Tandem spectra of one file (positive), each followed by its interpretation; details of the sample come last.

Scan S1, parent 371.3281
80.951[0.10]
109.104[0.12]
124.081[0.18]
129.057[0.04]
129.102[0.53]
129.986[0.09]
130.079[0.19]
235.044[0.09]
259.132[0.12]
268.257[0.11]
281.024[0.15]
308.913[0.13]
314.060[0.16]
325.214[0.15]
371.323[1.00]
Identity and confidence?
Composition C21H43N2O3+; not identified further. This scan alone may not settle the call. Observed at 5.3 min.

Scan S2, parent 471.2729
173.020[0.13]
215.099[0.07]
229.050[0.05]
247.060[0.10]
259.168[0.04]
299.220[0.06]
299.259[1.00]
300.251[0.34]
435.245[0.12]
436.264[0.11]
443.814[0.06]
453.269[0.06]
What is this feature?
Tentatively the lipid LPG 15:0 (C21H43O9P, [M+H]+). (p = 0.51). Observed at 5.6 min.

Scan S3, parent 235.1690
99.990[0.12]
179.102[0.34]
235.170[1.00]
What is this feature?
Tentative composition C15H23O2+. This scan alone may not settle the call. Observed at 5.9 min.

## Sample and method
Organism: Staphylococcus aureus
MS platform: maXis
Study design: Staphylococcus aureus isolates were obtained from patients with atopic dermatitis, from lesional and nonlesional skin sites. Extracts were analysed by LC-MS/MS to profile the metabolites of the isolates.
Sample: extract: ethyl acetate/methanol 50/50, SPE Oasis HLB; clinical group: atopic dermatitis; material: bacterial isolate extract
Project: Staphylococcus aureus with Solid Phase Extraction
